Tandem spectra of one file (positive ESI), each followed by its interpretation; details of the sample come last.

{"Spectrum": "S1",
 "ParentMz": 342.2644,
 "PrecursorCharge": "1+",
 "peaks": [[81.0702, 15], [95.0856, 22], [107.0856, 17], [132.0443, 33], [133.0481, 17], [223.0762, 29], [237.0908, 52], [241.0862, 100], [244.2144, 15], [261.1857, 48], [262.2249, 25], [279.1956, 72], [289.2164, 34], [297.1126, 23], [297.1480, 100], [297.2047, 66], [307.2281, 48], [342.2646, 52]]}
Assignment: Composition C19H36NO4+; not identified further. This scan alone may not settle the call. It comes off at 9.8 min.

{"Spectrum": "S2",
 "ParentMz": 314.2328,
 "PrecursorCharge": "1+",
 "peaks": [[81.0701, 78, "C6H9+"], [95.0857, 66, "C7H11+"], [107.0857, 23, "C8H11+"], [109.1013, 30, "C8H13+"], [121.1014, 33, "C9H13+"], [123.1168, 28, "C9H15+"], [135.1169, 23, "C10H15+"], [137.1324, 28, "C10H17+"], [155.1433, 63, "C10H19O+"], [201.1483, 28, "C11H21O3+"], [233.0602, 21], [251.2371, 27], [261.2212, 39], [279.2318, 100], [296.2326, 26], [296.2599, 33], [296.2958, 20], [297.2415, 40]]}
Assignment: C17H32NO4+; most likely C17H28O4 as [M+NH4]+. No structure assigned. (p = 0.88). It comes off at 9.9 min.

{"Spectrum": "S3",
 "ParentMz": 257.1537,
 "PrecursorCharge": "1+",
 "peaks": [[95.0855, 9, "C7H11+"], [105.0336, 100, "C7H5O+"], [105.0699, 6, "C8H9+"], [109.1015, 7, "C8H13+"], [133.0649, 53, "C9H9O+"], [133.1012, 8, "C10H13+"], [135.1167, 12, "C10H15+"], [137.0961, 39, "C9H13O+"], [161.1328, 6, "C12H17+"], [201.0911, 8, "C13H13O2+"], [210.9939, 11], [221.1323, 7, "C17H17+"], [229.1224, 8, "C15H17O2+"], [238.9892, 53], [239.1437, 8, "C17H19O+"], [240.0975, 12], [243.1593, 8], [257.1539, 58, "precursor"]]}
Assignment: C17H21O2+; most likely C17H20O2 as [M+H]+. No structure assigned. (p = 0.83). It comes off at 9.9 min.

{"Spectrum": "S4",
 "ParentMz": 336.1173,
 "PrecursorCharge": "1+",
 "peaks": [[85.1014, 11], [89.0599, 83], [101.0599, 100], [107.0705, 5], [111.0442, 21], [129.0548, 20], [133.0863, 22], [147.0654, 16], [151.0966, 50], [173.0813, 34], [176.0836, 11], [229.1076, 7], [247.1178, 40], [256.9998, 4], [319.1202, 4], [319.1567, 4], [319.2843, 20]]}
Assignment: Low-mass fragments fit 173.0813 C8H13O4+, 151.0966 C6H15O4+, 147.0654 C6H11O4+, 133.0863 C6H13O3+, 129.0548 C6H9O3+, 111.0442 C6H7O2+, 101.0599 C5H9O2+, 89.0599 C4H9O2+, 85.1014 C6H13+. Commonly read as 133.0863 (polyethylene glycol unit), 89.0599 (polyethylene glycol unit), though other structures fit. No formula scored well. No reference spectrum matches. It comes off at 9.0 min.

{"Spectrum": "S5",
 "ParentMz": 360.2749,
 "peaks": [[131.0859, 6, "C10H11+"], [145.1013, 4, "C11H13+"], [149.0965, 4, "C10H13O+"], [201.1642, 5], [211.1481, 22], [226.2162, 7, "C14H28NO+"], [227.2203, 17], [229.1593, 13, "C16H21O+"], [247.1693, 58, "C16H23O2+"], [265.1801, 100, "C16H25O3+"], [283.1904, 6, "C16H27O4+"], [297.2066, 45, "C17H29O4+"]]}
Assignment: C19H38NO5+; most likely C19H34O5 as [M+NH4]+. No structure assigned. (p = 0.75). It comes off at 8.8 min.

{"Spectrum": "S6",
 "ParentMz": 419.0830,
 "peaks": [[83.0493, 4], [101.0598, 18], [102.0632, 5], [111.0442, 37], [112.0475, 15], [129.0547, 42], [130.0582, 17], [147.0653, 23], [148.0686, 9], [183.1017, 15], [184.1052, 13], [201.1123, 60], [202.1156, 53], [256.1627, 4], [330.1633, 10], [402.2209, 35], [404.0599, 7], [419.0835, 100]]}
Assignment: Low-mass fragments fit 147.0653 C6H11O4+, 129.0547 C6H9O3+, 111.0442 C6H7O2+, 101.0598 C5H9O2+, 83.0493 C5H7O+. No formula scored well. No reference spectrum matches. It comes off at 9.4 min.

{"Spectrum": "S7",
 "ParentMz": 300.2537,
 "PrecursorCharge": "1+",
 "peaks": [[81.0702, 11, "C6H9+"], [95.0491, 8, "C6H7O+"], [95.0857, 13, "C7H11+"], [97.0650, 9, "C6H9O+"], [105.0336, 87, "C7H5O+"], [106.0370, 56], [107.0858, 8, "C8H11+"], [109.1012, 9, "C8H13+"], [121.1013, 9, "C9H13+"], [137.0963, 64, "C9H13O+"], [145.0650, 100], [183.1023, 8], [201.1640, 10, "C15H21+"], [237.1853, 44, "C15H25O2+"], [255.1960, 36, "C15H27O3+"], [265.2165, 67, "C17H29O2+"], [283.1697, 84], [300.2572, 14, "precursor"]]}
Assignment: C17H34NO3+; most likely C17H30O3 as [M+NH4]+. No structure assigned. (p = 0.83). It comes off at 9.7 min.

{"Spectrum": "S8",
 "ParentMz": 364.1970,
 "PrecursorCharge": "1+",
 "peaks": [[101.0598, 22, "C5H9O2+"], [111.0442, 41, "C6H7O2+"], [129.0547, 52, "C6H9O3+"], [147.0654, 39, "C6H11O4+"], [183.1018, 13, "C10H15O3+"], [201.1123, 100, "C10H17O4+"], [329.1601, 7, "C16H25O7+"]]}
Assignment: Tentatively 6-[4-(5-carboxypentanoyloxy)butoxy]-6-oxohexanoic acid, O=C(O)CCCCC(=O)OCCCCOC(=O)CCCCC(=O)O or a related isomer (C16H26O8, [M+NH4]+). (p = 0.51). It comes off at 9.2 min.
Ranked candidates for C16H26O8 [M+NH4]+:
- 6-[4-(5-carboxypentanoyloxy)butoxy]-6-oxohexanoic acid, O=C(O)CCCCC(=O)OCCCCOC(=O)CCCCC(=O)O, p=0.41
- 6-[3-(5-carboxypentanoyloxy)butoxy]-6-oxohexanoic acid, CC(CCOC(=O)CCCCC(=O)O)OC(=O)CCCCC(=O)O, p=0.15
- something else, p=0.44

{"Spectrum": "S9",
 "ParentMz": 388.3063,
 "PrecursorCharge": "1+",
 "peaks": [[93.0702, 16, "C7H9+"], [95.0855, 21, "C7H11+"], [109.1013, 16, "C8H13+"], [119.0855, 30, "C9H11+"], [121.1012, 20, "C9H13+"], [135.1170, 14, "C10H15+"], [137.0961, 34, "C9H13O+"], [147.1173, 20, "C11H15+"], [175.0159, 25], [176.0194, 16], [201.1122, 41, "C10H17O4+"], [229.1439, 19, "C12H21O4+"], [243.1594, 14, "C13H23O4+"], [275.2009, 49, "C18H27O2+"], [293.2123, 100, "C18H29O3+"], [325.2375, 48, "C19H33O4+"], [332.1339, 45], [371.2428, 26]]}
Assignment: C21H42NO5+; most likely C21H38O5 as [M+NH4]+. No structure assigned. (p = 0.78). It comes off at 9.8 min.

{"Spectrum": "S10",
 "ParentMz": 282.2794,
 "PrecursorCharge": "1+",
 "peaks": [[81.0701, 25, "C6H9+"], [83.0857, 55, "C6H11+"], [93.0700, 22, "C7H9+"], [95.0856, 39, "C7H11+"], [97.1013, 50, "C7H13+"], [100.0757, 18, "C5H10NO+"], [107.0857, 21, "C8H11+"], [109.1014, 22, "C8H13+"], [111.0808, 18, "C7H11O+"], [111.1169, 23, "C8H15+"], [114.0914, 22, "C6H12NO+"], [121.1010, 25, "C9H13+"], [125.0965, 14, "C8H13O+"], [135.1169, 31, "C10H15+"], [149.1328, 20, "C11H17+"], [247.2422, 45, "C18H31+"], [265.2539, 37], [282.2794, 100, "precursor"]]}
Assignment: A weak lead: FA 18:1 amide, C18H35NO, [M+H]+. (p = 0.63). It comes off at 8.8 min.

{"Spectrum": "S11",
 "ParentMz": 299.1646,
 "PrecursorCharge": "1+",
 "peaks": [[105.0336, 4, "C7H5O+"], [183.1171, 33, "C14H15+"], [225.1278, 100, "C16H17O+"], [267.1384, 60, "C18H19O2+"]]}
Assignment: C19H23O3+; most likely C19H22O3 as [M+H]+. No structure assigned. (p = 0.73). It comes off at 9.7 min.

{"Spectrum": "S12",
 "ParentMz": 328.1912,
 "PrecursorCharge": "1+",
 "peaks": [[89.0598, 24], [95.0494, 5, "C6H7O+"], [105.0336, 99, "C7H5O+"], [107.0704, 35, "C4H11O3+"], [119.0858, 7, "C9H11+"], [133.1014, 9, "C10H13+"], [145.1013, 7, "C11H13+"], [161.0963, 17, "C11H13O+"], [189.0912, 5, "C12H13O2+"], [237.0915, 6], [265.1225, 100, "C18H17O2+"], [265.2167, 4], [283.1333, 4, "C18H19O3+"], [293.2108, 5], [310.3099, 18], [311.1267, 13]]}
Assignment: Ion formula probably C20H26NO3+. (p = 0.87). It comes off at 10.0 min.

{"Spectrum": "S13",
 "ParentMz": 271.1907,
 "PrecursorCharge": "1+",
 "peaks": [[81.0700, 19, "C6H9+"], [83.0858, 12, "C6H11+"], [93.0700, 21, "C7H9+"], [95.0856, 28, "C7H11+"], [107.0858, 17, "C8H11+"], [109.1015, 20, "C8H13+"], [119.0855, 19, "C9H11+"], [121.1014, 23, "C9H13+"], [123.0808, 12, "C8H11O+"], [133.1013, 41, "C10H13+"], [137.0964, 13, "C9H13O+"], [189.1639, 49, "C14H21+"], [199.1483, 13, "C15H19+"], [207.1746, 29, "C14H23O+"], [217.1592, 14, "C15H21O+"], [235.1696, 53, "C15H23O2+"], [253.1807, 15, "C15H25O3+"], [271.1906, 100, "precursor"]]}
Assignment: C15H27O4+; most likely C15H26O4 as [M+H]+. No structure assigned. (p = 0.86). It comes off at 9.4 min.

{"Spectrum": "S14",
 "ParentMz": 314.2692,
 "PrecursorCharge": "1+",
 "peaks": [[81.0700, 46, "C6H9+"], [93.0699, 22, "C7H9+"], [95.0856, 39, "C7H11+"], [107.0855, 21, "C8H11+"], [109.1010, 24, "C8H13+"], [121.1015, 41, "C9H13+"], [135.1171, 22, "C10H15+"], [159.1172, 19, "C12H15+"], [225.1638, 24], [251.2007, 41, "C16H27O2+"], [261.1857, 54], [261.2194, 30], [269.2110, 22, "C16H29O3+"], [279.1957, 57], [279.2319, 50, "C18H31O2+"], [296.2596, 23, "C18H34NO2+"], [296.2949, 100], [297.2065, 30]]}
Assignment: Composition C18H36NO3+; not identified further. (p = 0.99). It comes off at 9.9 min.

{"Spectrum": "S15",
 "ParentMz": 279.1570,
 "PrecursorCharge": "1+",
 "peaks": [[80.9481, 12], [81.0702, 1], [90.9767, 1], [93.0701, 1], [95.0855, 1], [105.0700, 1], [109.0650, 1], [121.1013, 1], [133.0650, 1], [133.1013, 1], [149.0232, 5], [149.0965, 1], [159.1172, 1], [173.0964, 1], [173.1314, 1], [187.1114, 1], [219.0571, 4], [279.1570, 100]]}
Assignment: Ion formula probably C14H24NaO4+. This scan alone may not settle the call. It comes off at 8.7 min.

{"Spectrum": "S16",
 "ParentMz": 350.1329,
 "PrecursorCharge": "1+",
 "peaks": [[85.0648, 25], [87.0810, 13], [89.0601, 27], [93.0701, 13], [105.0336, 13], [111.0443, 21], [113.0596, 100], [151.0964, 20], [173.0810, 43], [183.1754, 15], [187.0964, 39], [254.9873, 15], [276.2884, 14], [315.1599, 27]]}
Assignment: Low-mass fragments fit 173.0810 C8H13O4+, 151.0964 C6H15O4+, 113.0596 C6H9O2+, 111.0443 C6H7O2+, 93.0701 C7H9+, 89.0601 C4H9O2+, 87.0810 C5H11O+, 85.0648 C5H9O+. Commonly read as 89.0601 (polyethylene glycol unit), though other structures fit. No formula scored well. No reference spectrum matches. It comes off at 9.6 min.

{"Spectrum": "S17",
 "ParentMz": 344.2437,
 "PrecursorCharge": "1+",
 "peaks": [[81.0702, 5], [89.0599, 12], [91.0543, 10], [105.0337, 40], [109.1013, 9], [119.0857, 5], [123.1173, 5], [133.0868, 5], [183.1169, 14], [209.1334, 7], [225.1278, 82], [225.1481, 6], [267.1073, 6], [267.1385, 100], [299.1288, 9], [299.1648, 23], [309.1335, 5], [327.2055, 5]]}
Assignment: Composition C18H34NO5+; not identified further. This scan alone may not settle the call. Some main peaks are unassigned, so the spectrum may be mixed. It comes off at 9.7 min.

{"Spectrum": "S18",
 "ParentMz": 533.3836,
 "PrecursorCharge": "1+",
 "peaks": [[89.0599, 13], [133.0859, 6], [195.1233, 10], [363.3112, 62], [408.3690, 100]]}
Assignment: Low-mass fragments fit 133.0859 C6H13O3+, 89.0599 C4H9O2+. No formula scored well. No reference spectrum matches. It comes off at 9.3 min.

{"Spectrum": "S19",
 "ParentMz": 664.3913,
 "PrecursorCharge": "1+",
 "peaks": [[89.0599, 23, "C4H9O2+"], [101.0599, 18, "C5H9O2+"], [111.0442, 31, "C6H7O2+"], [129.0547, 48, "C6H9O3+"], [133.0862, 13, "C6H13O3+"], [147.0654, 25, "C6H11O4+"], [177.1124, 6, "C8H17O4+"], [183.1019, 22, "C10H15O3+"], [201.1122, 100, "C10H17O4+"], [311.1472, 5], [329.1587, 19], [401.2172, 44, "C20H33O8+"], [529.2635, 10], [567.4498, 7], [601.3172, 5]]}
Assignment: C32H58NO13+; most likely C32H54O13 as [M+NH4]+. No structure assigned. (p = 0.70). It comes off at 9.4 min.

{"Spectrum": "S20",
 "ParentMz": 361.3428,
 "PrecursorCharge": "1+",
 "peaks": [[81.0700, 25, "C6H9+"], [83.0856, 20, "C6H11+"], [95.0857, 31, "C7H11+"], [97.1011, 25, "C7H13+"], [109.1013, 26, "C8H13+"], [111.0442, 70, "C6H7O2+"], [115.0754, 30, "C6H11O2+"], [129.0548, 49, "C6H9O3+"], [143.0704, 64, "C7H11O3+"], [161.0809, 65], [201.1118, 27], [215.1281, 66], [245.2265, 40], [263.2374, 45], [280.2640, 31, "C18H34NO+"], [281.2467, 25], [298.2746, 100, "C18H36NO2+"], [299.2586, 44]]}
Assignment: Ion formula probably C20H45N2O3+. Another ion of the same compound would help confirm this. (p = 0.72). It comes off at 9.6 min.

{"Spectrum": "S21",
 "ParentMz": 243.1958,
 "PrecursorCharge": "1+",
 "peaks": [[81.0701, 18, "C6H9+"], [91.0543, 10, "C7H7+"], [95.0856, 6, "C7H11+"], [105.0700, 14, "C8H9+"], [107.0856, 8, "C8H11+"], [119.0857, 15, "C9H11+"], [121.1013, 10, "C9H13+"], [123.1169, 15, "C9H15+"], [133.1013, 14, "C10H13+"], [147.1170, 79, "C11H15+"], [157.1014, 14], [165.1276, 34, "C11H17O+"], [175.1120, 20], [189.1641, 8, "C14H21+"], [193.1225, 13], [211.1330, 11], [215.1281, 7], [229.1438, 100]]}
Assignment: Ion formula probably C14H27O3+. (p = 0.58). It comes off at 9.0 min.

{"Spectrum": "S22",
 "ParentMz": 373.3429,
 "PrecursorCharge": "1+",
 "peaks": [[81.0701, 45, "C6H9+"], [95.0856, 43, "C7H11+"], [99.0805, 23, "C6H11O+"], [109.1013, 25, "C8H13+"], [111.0442, 19, "C6H7O2+"], [135.1169, 18, "C10H15+"], [147.1170, 29, "C11H15+"], [155.0704, 40, "C8H11O3+"], [163.1483, 40, "C12H19+"], [173.0811, 73], [181.1586, 17, "C12H21O+"], [198.1854, 51, "C12H24NO+"], [243.2110, 45], [261.2216, 70], [278.2483, 100, "C18H32NO+"], [279.2321, 77], [296.2586, 75, "C18H34NO2+"], [310.2742, 64, "C19H36NO2+"]]}
Assignment: Ion formula probably C21H45N2O3+. Another ion of the same compound would help confirm this. (p = 0.66). It comes off at 9.2 min.

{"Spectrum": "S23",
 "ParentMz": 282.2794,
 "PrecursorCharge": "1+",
 "peaks": [[81.0700, 23, "C6H9+"], [83.0857, 42, "C6H11+"], [93.0701, 15, "C7H9+"], [95.0855, 32, "C7H11+"], [97.0647, 14, "C6H9O+"], [97.1013, 42, "C7H13+"], [100.0758, 15, "C5H10NO+"], [107.0856, 15, "C8H11+"], [109.1012, 20, "C8H13+"], [111.0804, 16, "C7H11O+"], [111.1170, 20, "C8H15+"], [114.0916, 15, "C6H12NO+"], [121.1013, 20, "C9H13+"], [135.1169, 30, "C10H15+"], [149.1327, 15, "C11H17+"], [247.2423, 41, "C18H31+"], [265.2532, 31, "C18H33O+"], [282.2793, 100, "precursor"]]}
Assignment: A weak lead: FA 18:1 amide, C18H35NO, [M+H]+. (p = 0.64). It comes off at 9.1 min.

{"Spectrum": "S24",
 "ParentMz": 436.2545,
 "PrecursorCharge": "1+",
 "peaks": [[101.0598, 22, "C5H9O2+"], [111.0441, 43, "C6H7O2+"], [129.0547, 57, "C6H9O3+"], [147.0653, 42, "C6H11O4+"], [183.1016, 16, "C10H15O3+"], [201.1123, 100, "C10H17O4+"], [329.1599, 14], [401.2174, 5, "C20H33O8+"]]}
Assignment: Tentatively (AA-BD)2 linear, O=C(O)CCCCC(=O)OCCCCOC(=O)CCCCC(=O)OCCCCO (C20H34O9, [M+NH4]+). (p = 0.63). It comes off at 8.8 min.
Ranked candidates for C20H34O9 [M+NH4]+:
- (AA-BD)2 linear, O=C(O)CCCCC(=O)OCCCCOC(=O)CCCCC(=O)OCCCCO, p=0.63
- something else, p=0.37

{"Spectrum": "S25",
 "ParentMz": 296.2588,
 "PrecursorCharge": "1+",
 "peaks": [[81.0701, 61, "C6H9+"], [93.0700, 18, "C7H9+"], [95.0856, 55, "C7H11+"], [99.0805, 36, "C6H11O+"], [107.0856, 25, "C8H11+"], [109.1013, 25, "C8H13+"], [121.1013, 16, "C9H13+"], [123.1170, 15, "C9H15+"], [137.1326, 15, "C10H17+"], [147.1169, 31, "C11H15+"], [163.1483, 31, "C12H19+"], [181.1587, 18, "C12H21O+"], [198.1854, 31, "C12H24NO+"], [236.1072, 100], [243.2109, 19, "C18H27+"], [261.2215, 28, "C18H29O+"], [279.2321, 55, "C18H31O2+"], [296.2610, 15, "precursor"]]}
Assignment: Composition C18H34NO2+; not identified further. (p = 1.00). It comes off at 8.9 min.

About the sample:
Source given for the study: environmental samples
Mass spectrometer: Q Exactive
Study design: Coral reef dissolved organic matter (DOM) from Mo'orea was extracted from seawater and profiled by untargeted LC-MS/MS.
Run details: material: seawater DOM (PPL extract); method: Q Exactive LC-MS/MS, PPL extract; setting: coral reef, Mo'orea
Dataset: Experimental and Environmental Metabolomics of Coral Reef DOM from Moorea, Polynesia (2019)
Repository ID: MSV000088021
